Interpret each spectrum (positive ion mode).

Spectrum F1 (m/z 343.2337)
70.065=999 <C4H8N+>
81.034=26
112.087=551 <C5H10N3+>
123.045=21
140.047=26
143.094=86
181.049=192 <C9H9O4+>
191.034=33
343.235=135 <C16H31N4O4+ (precursor)>
Tentative composition C16H31N4O4+. Another ion of the same compound would help confirm this. Retention time: 2.6 min.

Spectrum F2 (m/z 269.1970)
70.065=999 <C4H8N+>
112.087=657 <C5H10N3+>
269.197=176 <C13H25N4O2+ (precursor)>
Tentative composition C13H25N4O2+. Retention time: 2.6 min.

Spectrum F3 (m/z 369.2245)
351.176=20
351.214=107 <C18H32NaO5+ (H2O lost)>
369.226=999 <C18H34NaO6+ (precursor)>
Tentative composition C18H34NaO6+. Retention time: 2.6 min.

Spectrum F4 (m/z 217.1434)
55.018=35
55.055=611 <C4H7+>
57.034=297 <C3H5O+>
67.055=147 <C5H7+>
69.034=35
69.070=129 <C5H9+>
79.054=350 <C6H7+>
81.070=192 <C6H9+>
83.049=73 <C5H7O+>
83.086=374 <C6H11+>
95.085=23
97.101=999 <C7H13+>
107.085=400 <C8H11+>
125.096=506 <C8H13O+ (C3H8O3 lost)>
143.106=71 <C8H15O2+ (C3H6O2 lost)>
157.065=27
199.112=26
217.143=836 <C11H21O4+ (precursor)>
A weak lead: MG 8:0;O, C11H22O5, [M+H-H2O]+. Retention time: 2.6 min.

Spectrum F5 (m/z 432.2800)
50.002=23
61.030=25
87.044=66 <C4H7O2+>
89.060=999 <C4H9O2+>
133.086=677 <C6H13O3+>
177.112=209 <C8H17O4+>
283.173=33
339.846=34
366.122=32
415.254=159 <C18H39O10+ (NH3 lost)>
Likely Nonaethylene glycol, OCCOCCOCCOCCOCCOCCOCCOCCOCCO (C18H38O10, [M+NH4]+). Retention time: 2.7 min.
Structure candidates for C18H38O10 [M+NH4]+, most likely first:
- Nonaethylene glycol, OCCOCCOCCOCCOCCOCCOCCOCCOCCO, p=0.88
- none of these, p=0.12

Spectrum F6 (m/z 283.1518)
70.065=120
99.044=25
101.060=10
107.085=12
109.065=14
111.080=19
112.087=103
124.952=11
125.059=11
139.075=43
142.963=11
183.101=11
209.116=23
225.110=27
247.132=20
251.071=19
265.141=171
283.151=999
Precursor loses H2O to 265.141. Tentative formulas, best first: C11H19N6O3+ (score 0.51, explains 79%). Top candidate: [M+H]+ of C11H18N6O3. Under C11H19N6O3+: assigned ions: 265.141 C11H17N6O2+, 125.059 C7H9O2+, 112.087 C5H10N3+, 111.080 C7H11O+, 109.065 C7H9O+, 101.060 C5H9O2+, 99.044 C5H7O2+, 70.065 C4H8N+. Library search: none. Retention time: 2.7 min.

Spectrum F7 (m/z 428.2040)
60.081=24
86.096=138 <C5H12N+>
104.107=705 <C5H14NO+>
125.000=22
125.096=28
126.092=23
184.073=999 <C5H15NO4P+>
245.138=24
350.155=22
410.193=73 <C17H33NO8P+ (H2O lost)>
428.202=191 <C17H35NO9P+ (precursor)>
Likely the lipid LPC 9:1;O2 (C17H34NO9P, [M+H]+). Retention time: 2.7 min.

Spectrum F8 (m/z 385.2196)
102.092=94
113.015=17
123.117=24 <C9H15+>
128.107=18
163.077=16
167.070=46 <C9H11O3+>
251.126=115 <C12H20NaO4+>
349.200=37
367.209=217 <C18H32NaO6+ (H2O lost)>
385.220=999 <C18H34NaO7+ (precursor)>
Tentative composition C18H34NaO7+. Retention time: 2.7 min.

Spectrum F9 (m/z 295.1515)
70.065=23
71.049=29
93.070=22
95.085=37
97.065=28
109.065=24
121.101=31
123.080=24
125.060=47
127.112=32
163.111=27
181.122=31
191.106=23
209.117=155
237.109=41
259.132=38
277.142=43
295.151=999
Precursor loses H2O to 277.142, 2 H2O to 259.132. By mass alone: 127.112 C8H15O+, 125.060 C7H9O2+, 123.080 C8H11O+, 109.065 C7H9O+, 97.065 C6H9O+, 95.085 C7H11+, 93.070 C7H9+, 71.049 C4H7O+, 70.065 C4H8N+. Often a marker: 70.065 (proline immonium); isomers are possible. No formula scored well. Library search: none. Retention time: 2.7 min.

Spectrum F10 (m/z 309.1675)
70.065=21
99.044=20 <C5H7O2+>
112.086=15
123.080=17 <C8H11O+>
125.060=13
125.096=20 <C8H13O+>
145.101=13
163.112=14
205.124=13
219.063=17
225.110=16
234.086=417
235.093=23 <C11H16NaO4+ (C4H10O lost)>
251.125=51 <C12H20NaO4+ (C3H6O lost)>
279.121=15
291.121=14
291.156=16
309.167=999 <C15H26NaO5+ (precursor)>
Tentative composition C15H26NaO5+. Retention time: 2.7 min.

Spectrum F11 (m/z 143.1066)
55.055=323 <C4H7+ (C4H8O2 lost)>
56.965=122
71.049=204 <C4H7O+ (C4H8O lost)>
71.086=350 <C5H11+ (C3H4O2 lost)>
79.054=86 <C6H7+ (C2H8O2 lost)>
83.049=145 <C5H7O+ (C3H8O lost)>
83.086=259 <C6H11+ (C2H4O2 lost)>
84.960=128
85.065=94 <C5H9O+ (C3H6O lost)>
97.008=188
97.065=70 <C6H9O+ (C2H6O lost)>
97.101=336 <C7H13+ (CH2O2 lost)>
99.080=152 <C6H11O+ (C2H4O lost)>
107.086=161 <C8H11+ (2 H2O lost)>
120.024=617
125.096=164 <C8H13O+ (H2O lost)>
128.062=146
143.107=999 <C8H15O2+ (precursor)>
Composition C8H15O2+; not identified further. Retention time: 2.8 min.
Structure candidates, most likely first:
- Octane-2,3-dione, CCCCCC(=O)C(C)=O as [M+H]+, p=0.08
- 3,5-dihydroxyoctanal, CCCC(O)CC(O)CC=O as [M+H-H2O]+, p=0.05
- 1,2-dihydroxyoctan-3-one, CCCCCC(=O)C(O)CO as [M+H-H2O]+, p=0.03
- none of these, p=0.84

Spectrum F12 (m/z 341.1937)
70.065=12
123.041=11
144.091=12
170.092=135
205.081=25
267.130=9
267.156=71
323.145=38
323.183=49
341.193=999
Tentative composition C16H30NaO6+. This scan alone may not settle the call. Retention time: 2.8 min.

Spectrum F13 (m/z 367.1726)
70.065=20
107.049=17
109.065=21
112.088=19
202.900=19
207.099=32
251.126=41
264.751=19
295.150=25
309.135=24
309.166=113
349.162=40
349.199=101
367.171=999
Precursor loses H2O to 349.162. By mass alone: 109.065 C7H9O+, 107.049 C7H7O+, 70.065 C4H8N+. Often a marker: 70.065 (proline immonium); isomers are possible. No formula scored well. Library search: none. Retention time: 2.8 min.

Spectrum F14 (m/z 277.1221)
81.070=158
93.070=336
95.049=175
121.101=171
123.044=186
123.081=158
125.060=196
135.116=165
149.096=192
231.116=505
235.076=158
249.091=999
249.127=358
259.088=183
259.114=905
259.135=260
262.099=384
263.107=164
Precursor loses CO to 249.127, C2H4 to 249.091, C3H6 to 235.076, CH2O2 to 231.116. By mass alone: 135.116 C10H15+, 125.060 C7H9O2+, 123.081 C8H11O+, 95.049 C6H7O+, 93.070 C7H9+, 81.070 C6H9+. No formula scored well. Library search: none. Retention time: 2.8 min.

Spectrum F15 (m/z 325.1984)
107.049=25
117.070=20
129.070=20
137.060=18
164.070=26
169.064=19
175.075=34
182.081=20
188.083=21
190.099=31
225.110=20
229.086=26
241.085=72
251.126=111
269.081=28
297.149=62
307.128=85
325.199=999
By mass alone: 129.070 C10H9+, 117.070 C9H9+, 107.049 C7H7O+. No formula scored well. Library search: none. Retention time: 2.8 min.

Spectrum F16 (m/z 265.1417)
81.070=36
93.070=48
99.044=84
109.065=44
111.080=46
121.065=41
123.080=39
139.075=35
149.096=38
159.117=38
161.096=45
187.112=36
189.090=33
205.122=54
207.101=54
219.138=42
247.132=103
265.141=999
By mass alone: 159.117 C12H15+, 149.096 C10H13O+, 139.075 C8H11O2+, 123.080 C8H11O+, 121.065 C8H9O+, 111.080 C7H11O+, 109.065 C7H9O+, 99.044 C5H7O2+, 93.070 C7H9+, 81.070 C6H9+. No formula scored well. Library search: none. Retention time: 2.8 min.

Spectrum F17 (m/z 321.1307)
76.934=10
94.050=16
121.064=12 <C8H9O+>
155.033=103 <C7H7O4+>
163.039=13 <C9H7O3+>
163.074=12 <C10H11O2+>
186.098=13
189.964=15
303.123=24
303.160=14
321.131=999 <C15H22NaO6+ (precursor)>
Tentative composition C15H22NaO6+. Retention time: 2.8 min.

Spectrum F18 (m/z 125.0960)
55.018=74 <C3H3O+ (C5H10 lost)>
55.055=231 <C4H7+ (C4H6O lost)>
55.935=208
56.965=103
69.034=701 <C4H5O+ (C4H8 lost)>
69.070=114 <C5H9+ (C3H4O lost)>
79.054=280 <C6H7+ (C2H6O lost)>
81.070=268 <C6H9+ (C2H4O lost)>
83.049=324 <C5H7O+ (C3H6 lost)>
83.086=62 <C6H11+ (C2H2O lost)>
84.960=739
97.065=217 <C6H9O+ (C2H4 lost)>
97.101=101 <C7H13+ (CO lost)>
102.970=207
107.085=445 <C8H11+ (H2O lost)>
116.972=75
120.981=136
125.096=999 <C8H13O+ (precursor)>
Likely formula C8H12O ([M+H]+, ion C8H13O+). Retention time: 2.8 min.
Structure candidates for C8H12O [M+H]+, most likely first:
- 3,6-dimethylcyclohex-3-en-1-one, CC1=CCC(C)C(=O)C1, p=0.05
- 4,5-dimethylcyclohex-3-en-1-one, CC1=CCC(=O)CC1C, p=0.04
- 3,5-Dimethyl-2-cyclohexen-1-one, CC1=CC(=O)CC(C)C1, p=0.03
- none of these, p=0.88

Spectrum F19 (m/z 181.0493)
65.039=108 <C5H5+>
67.055=41 <C5H7+>
82.041=41
85.029=80 <C4H5O2+ (C5H4O2 lost)>
93.070=45 <C7H9+ (C2O4 lost)>
95.049=51 <C6H7O+ (C3H2O3 lost)>
97.065=49 <C6H9O+ (C3O3 lost)>
99.044=35 <C5H7O2+ (C4H2O2 lost)>
107.085=50
110.036=58 <C6H6O2+•>
111.044=48 <C6H7O2+ (C3H2O2 lost)>
121.101=90
125.060=56 <C7H9O2+ (C2O2 lost)>
135.080=90
142.026=45 <C6H6O4+•>
163.075=48
171.065=181
181.049=999 <C9H9O4+ (precursor)>
Tentatively Syringic acid, COc1cc(C(=O)O)cc(OC)c1O (C9H10O5, [M+H-H2O]+). Retention time: 2.9 min.
Structure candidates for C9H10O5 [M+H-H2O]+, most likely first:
- Syringic acid, COc1cc(C(=O)O)cc(OC)c1O, p=0.56
- 3-Hydroxy-4,5-dimethoxybenzoic acid, COc1cc(C(=O)O)cc(O)c1OC, p=0.05
- none of these, p=0.39

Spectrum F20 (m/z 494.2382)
68.034=40
85.028=166 <C4H5O2+>
131.049=80 <C9H7O+>
145.050=53 <C6H9O4+>
199.075=65 <C13H11O2+>
211.075=271 <C14H11O2+>
225.091=159 <C15H13O2+>
237.091=112 <C16H13O2+>
241.087=62
279.138=999
297.148=374 <C19H21O3+>
375.013=49
Likely formula C25H32O9 ([M+NH4]+, ion C25H36NO9+). Retention time: 2.9 min.

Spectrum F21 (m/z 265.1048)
85.065=95 <C5H9O+>
93.070=112 <C7H9+>
99.044=309 <C5H7O2+>
109.065=108 <C7H9O+>
119.085=74 <C9H11+>
123.080=146 <C8H11O+>
145.101=94 <C11H13+>
159.117=90
163.112=76 <C11H15O+>
187.112=118
189.091=86 <C12H13O2+ (H5NaO3 lost)>
201.127=81
205.122=280
207.101=141 <C12H15O3+ (H3NaO2 lost)>
219.138=85
229.122=95
247.133=277
265.105=999 <C12H18NaO5+ (precursor)>
Likely formula C12H18O5 ([M+Na]+, ion C12H18NaO5+). Retention time: 2.9 min.

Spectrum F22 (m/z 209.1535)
71.049=192 <C4H7O+>
81.070=113 <C6H9+>
93.070=151 <C7H9+>
95.085=124 <C7H11+>
98.060=189
99.044=185 <C5H7O2+>
107.085=265 <C8H11+>
121.101=162
123.080=381 <C8H11O+ (C5H10O lost)>
124.076=999
125.060=172 <C7H9O2+ (C6H12 lost)>
133.101=193 <C10H13+ (C3H8O2 lost)>
151.112=413 <C10H15O+ (C3H6O lost)>
153.091=123 <C9H13O2+ (C4H8 lost)>
163.148=179 <C12H19+ (CH2O2 lost)>
173.132=112 <C13H17+ (2 H2O lost)>
191.143=133 <C13H19O+ (H2O lost)>
209.152=284 <C13H21O2+ (precursor)>
Likely formula C13H20O2 ([M+H]+, ion C13H21O2+). Retention time: 2.9 min.

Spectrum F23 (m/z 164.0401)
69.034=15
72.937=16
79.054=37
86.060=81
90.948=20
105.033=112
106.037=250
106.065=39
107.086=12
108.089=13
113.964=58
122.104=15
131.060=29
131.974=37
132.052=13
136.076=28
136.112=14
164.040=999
By mass alone: 131.060 C8H7N2+. No formula scored well. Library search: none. Retention time: 3.0 min.

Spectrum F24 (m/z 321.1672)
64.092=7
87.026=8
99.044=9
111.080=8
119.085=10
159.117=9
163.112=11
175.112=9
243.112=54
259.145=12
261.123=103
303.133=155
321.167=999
Tentative composition C16H26NaO5+. This scan alone may not settle the call. Retention time: 3.1 min.

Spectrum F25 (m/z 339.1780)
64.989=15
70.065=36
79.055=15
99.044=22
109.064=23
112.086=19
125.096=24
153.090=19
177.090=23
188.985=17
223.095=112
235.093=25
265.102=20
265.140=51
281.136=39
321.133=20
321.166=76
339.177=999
Tentative formulas, best first: C14H23N6O4+ (score 0.61, explains 82%). Top candidate: [M+H]+ of C14H22N6O4. Under C14H23N6O4+: fragments: 321.166 C14H21N6O3+, 281.136 C11H17N6O3+, 265.140 C11H17N6O2+, 235.093 C9H11N6O2+, 153.090 C9H13O2+, 125.096 C8H13O+, 112.086 C5H10N3+, 109.064 C7H9O+, 99.044 C5H7O2+, 79.055 C6H7+, 70.065 C4H8N+. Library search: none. Retention time: 3.1 min.

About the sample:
Source given for the study: environmental samples
Instrument: Q Exactive
Method: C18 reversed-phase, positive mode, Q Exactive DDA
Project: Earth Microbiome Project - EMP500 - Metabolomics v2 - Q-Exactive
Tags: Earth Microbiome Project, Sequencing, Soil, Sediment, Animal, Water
